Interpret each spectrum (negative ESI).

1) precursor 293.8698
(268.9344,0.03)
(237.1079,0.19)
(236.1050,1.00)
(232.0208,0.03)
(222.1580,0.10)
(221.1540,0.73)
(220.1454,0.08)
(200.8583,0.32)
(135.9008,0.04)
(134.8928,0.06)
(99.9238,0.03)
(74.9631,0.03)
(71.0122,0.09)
Likely inorganic or metal-containing ion. A better scan would help confirm this. The spectrum may be mixed. Observed at 2.5 min. Collision energy 21.5.

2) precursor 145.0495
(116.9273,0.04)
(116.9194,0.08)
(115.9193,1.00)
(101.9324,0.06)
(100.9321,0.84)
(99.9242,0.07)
Likely inorganic or metal-containing ion. The spectrum may be mixed. Observed at 2.5 min. Collision energy 21.5.

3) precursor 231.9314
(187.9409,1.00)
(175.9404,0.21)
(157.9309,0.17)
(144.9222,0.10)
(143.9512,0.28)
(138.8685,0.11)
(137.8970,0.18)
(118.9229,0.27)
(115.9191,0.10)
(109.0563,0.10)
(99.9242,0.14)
Likely inorganic or metal-containing ion. Observed at 2.5 min. Collision energy 21.5.

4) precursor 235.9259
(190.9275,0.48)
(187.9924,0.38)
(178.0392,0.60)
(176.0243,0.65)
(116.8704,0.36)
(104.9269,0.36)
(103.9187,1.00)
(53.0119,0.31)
Likely inorganic or metal-containing ion. A better scan would help confirm this. Observed at 2.4 min. Collision energy 21.5.

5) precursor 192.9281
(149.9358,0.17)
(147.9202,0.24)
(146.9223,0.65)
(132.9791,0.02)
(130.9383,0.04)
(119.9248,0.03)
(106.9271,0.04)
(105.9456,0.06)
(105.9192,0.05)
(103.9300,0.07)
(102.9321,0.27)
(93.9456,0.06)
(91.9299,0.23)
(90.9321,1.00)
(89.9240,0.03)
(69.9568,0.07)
Likely inorganic or metal-containing ion. Observed at 2.4 min. Collision energy 21.5.

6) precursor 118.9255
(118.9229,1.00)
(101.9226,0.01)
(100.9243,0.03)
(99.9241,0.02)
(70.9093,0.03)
Likely inorganic or metal-containing ion. Observed at 2.4 min. Collision energy 21.5.

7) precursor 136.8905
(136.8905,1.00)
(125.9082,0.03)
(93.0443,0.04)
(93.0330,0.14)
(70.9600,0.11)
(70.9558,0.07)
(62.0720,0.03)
Likely inorganic or metal-containing ion. A better scan would help confirm this. Observed at 2.4 min. Collision energy 21.5.

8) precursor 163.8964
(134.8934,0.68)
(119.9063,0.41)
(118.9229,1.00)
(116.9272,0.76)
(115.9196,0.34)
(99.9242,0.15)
Likely inorganic or metal-containing ion. Observed at 2.4 min. Collision energy 21.5.

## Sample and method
Sample origin: Solanum lycopersicum
MS platform: Thermo Q Exactive Plus Orbitrap
Preparation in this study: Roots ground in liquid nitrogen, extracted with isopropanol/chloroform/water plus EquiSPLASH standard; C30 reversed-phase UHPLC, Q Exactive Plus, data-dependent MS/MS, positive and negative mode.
This injection: extract: isopropanol/chloroform/methanol lipid extraction; treatment: control (no waterlogging); strain: Moneymaker; material: roots; method: C30 reversed phase, negative mode
Title: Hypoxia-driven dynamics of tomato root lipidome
